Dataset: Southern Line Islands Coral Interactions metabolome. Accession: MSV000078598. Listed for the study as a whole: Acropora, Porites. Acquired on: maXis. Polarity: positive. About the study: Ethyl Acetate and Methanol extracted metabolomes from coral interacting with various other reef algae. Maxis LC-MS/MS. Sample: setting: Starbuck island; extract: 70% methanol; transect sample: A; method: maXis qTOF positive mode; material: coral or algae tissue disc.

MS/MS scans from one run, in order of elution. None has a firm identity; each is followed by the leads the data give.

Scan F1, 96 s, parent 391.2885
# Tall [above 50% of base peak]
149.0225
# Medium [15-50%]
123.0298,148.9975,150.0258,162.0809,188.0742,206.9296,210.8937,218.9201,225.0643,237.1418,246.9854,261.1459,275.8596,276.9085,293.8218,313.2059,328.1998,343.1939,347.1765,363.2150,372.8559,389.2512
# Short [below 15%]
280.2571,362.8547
Ion formula probably C24H39O4+. A better scan would help confirm this. Much of the strong signal is not assigned to this ion.

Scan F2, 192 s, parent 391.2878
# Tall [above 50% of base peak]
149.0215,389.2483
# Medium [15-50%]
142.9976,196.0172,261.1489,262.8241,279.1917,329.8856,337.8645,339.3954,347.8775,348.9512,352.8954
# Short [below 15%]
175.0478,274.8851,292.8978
Ion formula probably C24H39O4+. A better scan would help confirm this. Much of the strong signal is not assigned to this ion.

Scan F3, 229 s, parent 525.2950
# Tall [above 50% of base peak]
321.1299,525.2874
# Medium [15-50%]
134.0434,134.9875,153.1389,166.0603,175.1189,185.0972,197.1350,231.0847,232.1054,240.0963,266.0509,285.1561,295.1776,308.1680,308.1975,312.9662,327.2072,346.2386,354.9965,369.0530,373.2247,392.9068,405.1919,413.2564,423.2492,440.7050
Ion formula probably C22H46NaO12+. Another ion of the same compound would help confirm this.

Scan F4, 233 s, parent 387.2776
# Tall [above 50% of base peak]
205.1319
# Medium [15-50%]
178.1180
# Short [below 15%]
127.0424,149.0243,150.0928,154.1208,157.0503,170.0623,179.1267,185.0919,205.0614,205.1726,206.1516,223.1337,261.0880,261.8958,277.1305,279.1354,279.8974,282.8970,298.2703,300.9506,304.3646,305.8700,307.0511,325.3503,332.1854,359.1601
Ion formula probably C20H36N4NaO2+. A better scan would help confirm this.
Peaks: 150.0928: C9H12NO+ | 179.1267: C7H16N4Na+

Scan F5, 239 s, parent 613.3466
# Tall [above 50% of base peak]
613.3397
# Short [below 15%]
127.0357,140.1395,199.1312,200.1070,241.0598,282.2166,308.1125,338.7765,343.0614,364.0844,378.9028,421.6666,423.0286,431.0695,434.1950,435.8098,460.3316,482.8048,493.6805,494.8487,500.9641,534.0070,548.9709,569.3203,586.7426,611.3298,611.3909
Ion formula probably C26H54NaO14+. Another ion of the same compound would help confirm this.

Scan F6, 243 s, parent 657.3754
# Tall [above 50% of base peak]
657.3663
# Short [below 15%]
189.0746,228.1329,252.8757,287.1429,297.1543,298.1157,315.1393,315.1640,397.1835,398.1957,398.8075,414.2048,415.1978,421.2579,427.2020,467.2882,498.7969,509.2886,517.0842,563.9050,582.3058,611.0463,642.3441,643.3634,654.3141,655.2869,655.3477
Ion formula probably C28H58NaO15+. Another ion of the same compound would help confirm this.

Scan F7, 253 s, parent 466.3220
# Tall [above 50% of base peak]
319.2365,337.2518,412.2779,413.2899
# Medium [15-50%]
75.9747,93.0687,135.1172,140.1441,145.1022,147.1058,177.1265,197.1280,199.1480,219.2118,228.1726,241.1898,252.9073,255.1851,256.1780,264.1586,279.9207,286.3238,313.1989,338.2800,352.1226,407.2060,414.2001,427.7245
[M+H]+ of C26H43NO6; probably glycocholic acid, CC(CCC(=O)NCC(=O)O)C1CCC2C3C(O)CC4CC(O)CCC4(C)C3CC(O)C12C or a near isomer. A better scan would help confirm this.
Peaks: 93.0687: C7H9+ | 135.1172: C10H15+ | 140.1441: C9H18N+ | 145.1022: C11H13+ | 177.1265: C12H17O+ | 199.1480: C15H19+ | 219.2118: C16H27+ | 264.1586: C15H22NO3+ | 313.1989: C17H29O5+ | 337.2518: C24H33O+ | 413.2899: C23H41O6+

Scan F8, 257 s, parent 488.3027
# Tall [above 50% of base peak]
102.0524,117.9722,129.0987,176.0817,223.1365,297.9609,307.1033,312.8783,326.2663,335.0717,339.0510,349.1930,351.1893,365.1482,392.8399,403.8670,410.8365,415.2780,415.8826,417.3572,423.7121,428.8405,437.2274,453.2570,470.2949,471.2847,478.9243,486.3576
Ion formula probably C26H43NNaO6+. Another ion of the same compound would help confirm this. Much of the strong signal is not assigned to this ion.

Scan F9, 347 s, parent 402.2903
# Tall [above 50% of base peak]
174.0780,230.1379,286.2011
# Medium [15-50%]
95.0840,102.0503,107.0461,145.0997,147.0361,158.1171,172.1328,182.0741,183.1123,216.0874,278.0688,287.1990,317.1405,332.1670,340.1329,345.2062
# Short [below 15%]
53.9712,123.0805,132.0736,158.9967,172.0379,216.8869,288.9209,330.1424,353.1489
Ion formula probably C21H40NO6+. A better scan would help confirm this.

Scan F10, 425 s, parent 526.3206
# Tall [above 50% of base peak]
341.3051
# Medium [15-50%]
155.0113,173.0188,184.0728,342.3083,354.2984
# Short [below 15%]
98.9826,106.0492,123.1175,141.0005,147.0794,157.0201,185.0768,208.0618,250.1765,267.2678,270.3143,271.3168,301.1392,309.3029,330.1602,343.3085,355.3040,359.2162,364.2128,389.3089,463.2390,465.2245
A weak lead: LPS 18:0, C24H48NO9P, [M+H]+.
Peaks: 98.9826: H4O4P+ | 106.0492: C3H8NO3+ | 123.1175: C9H15+ | 147.0794: C10H11O+ | 184.0728: C5H15NO4P+ | 208.0618: C10H10NO4+ | 267.2678: C18H35O+ | 270.3143: C18H40N+ | 301.1392: C11H26O7P+ | 341.3051: C21H41O3+ | 354.2984: C21H40NO3+ | 359.2162: C15H36O7P+

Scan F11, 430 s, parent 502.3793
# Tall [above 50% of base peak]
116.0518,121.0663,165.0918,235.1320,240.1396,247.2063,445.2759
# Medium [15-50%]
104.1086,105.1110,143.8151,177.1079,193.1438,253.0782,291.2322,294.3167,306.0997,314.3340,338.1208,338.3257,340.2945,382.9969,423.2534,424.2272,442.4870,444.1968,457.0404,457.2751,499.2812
Ion formula probably C27H52NO7+. A better scan would help confirm this. Much of the strong signal is not assigned to this ion.

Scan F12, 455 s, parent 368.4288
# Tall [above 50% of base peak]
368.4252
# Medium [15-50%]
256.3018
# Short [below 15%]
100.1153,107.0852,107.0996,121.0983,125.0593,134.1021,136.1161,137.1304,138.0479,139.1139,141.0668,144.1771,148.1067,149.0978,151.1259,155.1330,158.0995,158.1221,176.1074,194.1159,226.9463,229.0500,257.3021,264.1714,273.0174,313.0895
Ion formula probably C25H54N+. A better scan would help confirm this.

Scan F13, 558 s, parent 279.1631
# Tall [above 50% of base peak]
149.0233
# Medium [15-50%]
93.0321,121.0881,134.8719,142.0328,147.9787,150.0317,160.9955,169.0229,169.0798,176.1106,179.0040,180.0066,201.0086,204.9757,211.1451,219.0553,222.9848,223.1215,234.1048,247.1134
Ion formula probably C16H23O4+. A better scan would help confirm this. Much of the strong signal is not assigned to this ion.

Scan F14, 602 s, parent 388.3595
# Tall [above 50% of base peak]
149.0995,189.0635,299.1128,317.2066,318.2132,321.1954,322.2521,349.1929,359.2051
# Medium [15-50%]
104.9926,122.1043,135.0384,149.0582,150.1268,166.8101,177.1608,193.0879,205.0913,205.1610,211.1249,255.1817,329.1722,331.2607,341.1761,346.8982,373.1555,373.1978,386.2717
Ion formula probably C24H47NNaO+. Another ion of the same compound would help confirm this. Much of the strong signal is not assigned to this ion.
